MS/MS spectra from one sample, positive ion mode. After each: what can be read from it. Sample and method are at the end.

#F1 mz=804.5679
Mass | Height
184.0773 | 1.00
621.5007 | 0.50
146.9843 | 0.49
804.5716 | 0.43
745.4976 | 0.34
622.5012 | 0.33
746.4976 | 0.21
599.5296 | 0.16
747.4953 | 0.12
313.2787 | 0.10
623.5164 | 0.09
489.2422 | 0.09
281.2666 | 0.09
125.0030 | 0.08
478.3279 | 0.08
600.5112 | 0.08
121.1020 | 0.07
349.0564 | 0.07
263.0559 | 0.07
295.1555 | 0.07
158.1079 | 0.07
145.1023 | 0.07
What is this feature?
No annotation. RT = 13.6 min

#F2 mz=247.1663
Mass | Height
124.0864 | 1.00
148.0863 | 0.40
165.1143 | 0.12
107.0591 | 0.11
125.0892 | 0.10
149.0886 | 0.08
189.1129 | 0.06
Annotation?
Best ion formula, uncertain: C12H19N6+. Confidence 0.74. RT = 16.2 min.
Annotated peaks: 189.1129 C10H13N4+ (C2H6N2 lost); 148.0863 C8H10N3+ (C4H9N3 lost); 124.0864 C6H10N3+; 107.0591 C6H7N2+

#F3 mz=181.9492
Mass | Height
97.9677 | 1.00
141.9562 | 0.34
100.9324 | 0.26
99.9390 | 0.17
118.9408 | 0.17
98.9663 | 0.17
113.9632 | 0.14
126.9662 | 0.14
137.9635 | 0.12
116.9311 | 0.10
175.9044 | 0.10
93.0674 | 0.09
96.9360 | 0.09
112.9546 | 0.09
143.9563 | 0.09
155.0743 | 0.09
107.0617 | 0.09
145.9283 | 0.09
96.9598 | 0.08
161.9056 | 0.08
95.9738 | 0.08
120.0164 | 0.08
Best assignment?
Likely inorganic or metal-containing ion. Confidence 0.65. RT = 16.5 min

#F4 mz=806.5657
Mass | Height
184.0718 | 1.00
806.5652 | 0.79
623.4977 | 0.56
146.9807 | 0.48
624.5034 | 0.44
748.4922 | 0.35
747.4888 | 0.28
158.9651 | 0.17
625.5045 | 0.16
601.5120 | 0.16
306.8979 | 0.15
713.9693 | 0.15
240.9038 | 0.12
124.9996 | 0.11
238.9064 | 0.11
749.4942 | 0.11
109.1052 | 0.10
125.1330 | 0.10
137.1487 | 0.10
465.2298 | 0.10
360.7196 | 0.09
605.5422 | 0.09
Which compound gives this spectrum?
C46H81NO8P+; most likely C46H80NO8P as [M+H]+. No structure assigned. Class: Glycerophospholipids. Confidence 0.76. RT = 16.3 min.
Annotated peaks: 806.5652 C46H81NO8P+ (precursor); 747.4888 C43H72O8P+ (C3H9N lost); 184.0718 C5H15NO4P+; 124.9996 C2H6O4P+

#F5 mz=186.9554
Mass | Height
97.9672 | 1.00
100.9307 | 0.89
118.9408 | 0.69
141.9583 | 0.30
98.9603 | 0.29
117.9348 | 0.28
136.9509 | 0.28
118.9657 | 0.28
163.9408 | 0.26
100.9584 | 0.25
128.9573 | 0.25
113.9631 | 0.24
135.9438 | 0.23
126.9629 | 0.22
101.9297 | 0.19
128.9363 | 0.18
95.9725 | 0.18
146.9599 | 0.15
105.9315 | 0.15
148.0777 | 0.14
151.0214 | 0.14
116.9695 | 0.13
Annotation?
Likely inorganic or metal-containing ion. Confidence 0.65. RT = 16.7 min

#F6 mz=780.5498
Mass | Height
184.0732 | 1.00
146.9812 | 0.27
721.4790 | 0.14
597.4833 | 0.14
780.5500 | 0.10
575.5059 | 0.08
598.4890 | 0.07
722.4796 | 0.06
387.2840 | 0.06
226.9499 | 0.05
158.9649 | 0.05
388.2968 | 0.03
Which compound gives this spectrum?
Best ion formula, uncertain: C42H80NNaO8P+. Class: Glycerophospholipids. Confidence 0.62. RT = 16.3 min.
Annotated peaks: 780.5500 C42H80NNaO8P+ (precursor); 598.4890 C33H70NNaO4P+; 387.2840 C23H40NaO3+; 184.0732 C5H15NO4P+; 146.9812 C2H5NaO4P+

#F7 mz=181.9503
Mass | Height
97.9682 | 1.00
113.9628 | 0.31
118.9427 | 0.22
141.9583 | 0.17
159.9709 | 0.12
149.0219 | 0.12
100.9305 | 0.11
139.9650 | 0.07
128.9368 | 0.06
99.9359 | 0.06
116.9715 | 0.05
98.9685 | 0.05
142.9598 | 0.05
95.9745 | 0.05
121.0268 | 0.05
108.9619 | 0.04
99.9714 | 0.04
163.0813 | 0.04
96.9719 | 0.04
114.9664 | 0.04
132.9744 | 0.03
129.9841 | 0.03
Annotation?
Likely inorganic or metal-containing ion. Confidence 0.80. RT = 17.0 min

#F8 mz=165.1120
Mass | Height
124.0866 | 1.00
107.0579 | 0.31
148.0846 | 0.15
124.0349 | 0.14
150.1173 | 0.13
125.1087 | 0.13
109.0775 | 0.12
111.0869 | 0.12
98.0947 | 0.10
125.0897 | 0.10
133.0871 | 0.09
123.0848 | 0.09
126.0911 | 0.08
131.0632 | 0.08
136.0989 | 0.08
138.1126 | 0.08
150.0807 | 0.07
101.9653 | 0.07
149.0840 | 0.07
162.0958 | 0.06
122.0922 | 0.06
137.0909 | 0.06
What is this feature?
Best ion formula, uncertain: C8H13N4+. A better scan would help confirm this. RT = 16.2 min

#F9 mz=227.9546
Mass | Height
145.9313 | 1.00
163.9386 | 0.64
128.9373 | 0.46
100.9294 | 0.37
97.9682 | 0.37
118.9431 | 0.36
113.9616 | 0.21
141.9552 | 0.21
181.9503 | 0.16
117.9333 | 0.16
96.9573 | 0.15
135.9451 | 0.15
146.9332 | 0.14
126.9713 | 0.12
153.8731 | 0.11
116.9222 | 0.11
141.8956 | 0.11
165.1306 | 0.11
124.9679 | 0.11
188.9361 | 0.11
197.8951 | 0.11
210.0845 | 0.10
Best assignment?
Likely inorganic or metal-containing ion. Confidence 0.65. RT = 17.0 min

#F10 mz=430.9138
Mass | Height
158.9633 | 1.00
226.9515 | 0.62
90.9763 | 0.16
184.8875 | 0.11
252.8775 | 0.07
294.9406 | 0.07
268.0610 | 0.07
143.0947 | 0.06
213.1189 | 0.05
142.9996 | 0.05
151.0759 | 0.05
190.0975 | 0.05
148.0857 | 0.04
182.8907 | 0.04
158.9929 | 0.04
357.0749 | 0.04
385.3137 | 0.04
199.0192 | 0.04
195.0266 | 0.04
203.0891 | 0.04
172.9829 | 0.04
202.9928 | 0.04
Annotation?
Likely inorganic or metal-containing ion. A better scan would help confirm this. Confidence 0.76. RT = 16.2 min

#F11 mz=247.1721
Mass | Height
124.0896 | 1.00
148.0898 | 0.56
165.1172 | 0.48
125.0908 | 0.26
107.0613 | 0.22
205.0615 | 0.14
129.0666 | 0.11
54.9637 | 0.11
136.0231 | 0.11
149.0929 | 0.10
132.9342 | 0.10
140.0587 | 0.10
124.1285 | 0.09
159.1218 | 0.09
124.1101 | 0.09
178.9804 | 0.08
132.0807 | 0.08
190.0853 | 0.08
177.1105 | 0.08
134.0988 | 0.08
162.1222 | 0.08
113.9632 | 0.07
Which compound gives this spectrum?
Possibly a dimer of the ion at 124.0896. RT = 13.6 min

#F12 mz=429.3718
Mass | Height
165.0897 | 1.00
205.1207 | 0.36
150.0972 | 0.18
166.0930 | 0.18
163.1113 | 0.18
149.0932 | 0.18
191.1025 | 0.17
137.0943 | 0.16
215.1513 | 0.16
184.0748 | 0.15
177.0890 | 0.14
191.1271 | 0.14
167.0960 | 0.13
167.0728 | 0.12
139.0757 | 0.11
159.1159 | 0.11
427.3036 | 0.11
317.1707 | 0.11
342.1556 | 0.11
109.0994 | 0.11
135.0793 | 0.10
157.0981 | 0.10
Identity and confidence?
Composition C29H49O2+; not identified further. RT = 13.5 min

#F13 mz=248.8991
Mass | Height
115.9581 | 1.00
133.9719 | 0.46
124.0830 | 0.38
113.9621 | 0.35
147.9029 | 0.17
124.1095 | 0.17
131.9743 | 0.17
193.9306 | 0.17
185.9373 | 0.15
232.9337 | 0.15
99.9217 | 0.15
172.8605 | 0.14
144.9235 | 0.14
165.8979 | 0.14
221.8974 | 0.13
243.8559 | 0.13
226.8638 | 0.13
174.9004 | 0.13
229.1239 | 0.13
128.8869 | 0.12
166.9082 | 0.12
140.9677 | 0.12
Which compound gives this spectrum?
Likely inorganic or metal-containing ion. Confidence 0.65. RT = 16.7 min

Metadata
Organism or sample type: Homo sapiens
Acquired on: maXis
Preparation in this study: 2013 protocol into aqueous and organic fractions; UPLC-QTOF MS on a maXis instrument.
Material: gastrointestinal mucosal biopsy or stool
Method: aqueous extract, maXis
Dataset: Human dataset
Tags: Human, Gastrointestinal tract
Repository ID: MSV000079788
